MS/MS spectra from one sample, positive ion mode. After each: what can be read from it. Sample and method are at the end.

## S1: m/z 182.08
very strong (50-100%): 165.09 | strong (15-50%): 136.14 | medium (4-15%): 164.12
The ion is C9H12NO3+. A better scan would help confirm this. Elutes at 685 s. CE 35.

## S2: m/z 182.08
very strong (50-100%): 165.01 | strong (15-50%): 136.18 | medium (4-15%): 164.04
Best ion formula, uncertain: C9H12NO3+. A better scan would help confirm this. Elutes at 693 s. CE 35.

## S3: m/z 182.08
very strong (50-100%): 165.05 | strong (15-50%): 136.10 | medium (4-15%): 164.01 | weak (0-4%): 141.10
Best ion formula, uncertain: C9H12NO3+. A better scan would help confirm this. Elutes at 680 s. CE 35.

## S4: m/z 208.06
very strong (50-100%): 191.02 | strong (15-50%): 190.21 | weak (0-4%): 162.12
Best ion formula, uncertain: C10H11ClN3+. A better scan would help confirm this. Elutes at 723 s. CE 35.

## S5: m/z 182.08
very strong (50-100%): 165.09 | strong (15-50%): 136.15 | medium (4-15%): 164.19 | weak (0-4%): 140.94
Best ion formula, uncertain: C9H12NO3+. A better scan would help confirm this. Elutes at 701 s. CE 35.

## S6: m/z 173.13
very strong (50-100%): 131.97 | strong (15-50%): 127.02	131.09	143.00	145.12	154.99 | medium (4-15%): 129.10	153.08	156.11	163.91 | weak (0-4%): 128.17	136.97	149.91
Best ion formula, uncertain: C8H17N2O2+. This ion alone may not settle the call. Elutes at 724 s. CE 35.

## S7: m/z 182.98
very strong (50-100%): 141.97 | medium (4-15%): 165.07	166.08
Likely inorganic or metal-containing ion. Elutes at 715 s. CE 35.

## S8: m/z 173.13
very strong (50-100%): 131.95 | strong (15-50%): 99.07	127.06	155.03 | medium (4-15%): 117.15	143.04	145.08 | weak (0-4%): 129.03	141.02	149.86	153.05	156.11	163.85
Best ion formula, uncertain: C8H17N2O2+. This ion alone may not settle the call. Elutes at 722 s. CE 35.

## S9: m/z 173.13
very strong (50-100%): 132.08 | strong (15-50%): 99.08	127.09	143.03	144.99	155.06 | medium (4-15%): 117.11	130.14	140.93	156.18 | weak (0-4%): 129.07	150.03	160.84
Best ion formula, uncertain: C8H17N2O2+. This ion alone may not settle the call. Elutes at 720 s. CE 35.

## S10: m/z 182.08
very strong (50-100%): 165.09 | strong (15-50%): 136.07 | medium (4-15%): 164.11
The ion is C9H12NO3+. A better scan would help confirm this. Elutes at 697 s. CE 35.

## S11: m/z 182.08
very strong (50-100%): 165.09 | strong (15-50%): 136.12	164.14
The ion is C9H12NO3+. A better scan would help confirm this. Elutes at 682 s. CE 35.

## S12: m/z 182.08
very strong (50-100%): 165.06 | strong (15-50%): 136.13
The ion is C9H12NO3+. A better scan would help confirm this. Elutes at 703 s. CE 35.

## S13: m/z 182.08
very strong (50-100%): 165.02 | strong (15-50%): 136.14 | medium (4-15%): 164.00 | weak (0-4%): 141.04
Best ion formula, uncertain: C9H12NO3+. A better scan would help confirm this. The spectrum may be mixed. Elutes at 705 s. CE 35.

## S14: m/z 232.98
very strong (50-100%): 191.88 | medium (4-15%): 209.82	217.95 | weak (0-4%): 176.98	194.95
Likely inorganic or metal-containing ion. Elutes at 701 s. CE 35.

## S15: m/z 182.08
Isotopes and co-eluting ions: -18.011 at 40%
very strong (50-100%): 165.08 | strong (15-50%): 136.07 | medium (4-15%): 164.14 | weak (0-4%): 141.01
Best ion formula, uncertain: C9H12NO3+. A better scan would help confirm this. Elutes at 708 s. CE 35.

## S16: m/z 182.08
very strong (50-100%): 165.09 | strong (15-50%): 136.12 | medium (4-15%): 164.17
The ion is C9H12NO3+. A better scan would help confirm this. Elutes at 695 s. CE 35.

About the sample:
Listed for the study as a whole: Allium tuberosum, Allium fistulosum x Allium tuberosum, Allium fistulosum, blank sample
Instrument: LTQ-FT (Thermo Fisher Scientific)
Sample: organism: Allium fistulosum; cultivar: Nissatonegi; tissue: leaf
Study: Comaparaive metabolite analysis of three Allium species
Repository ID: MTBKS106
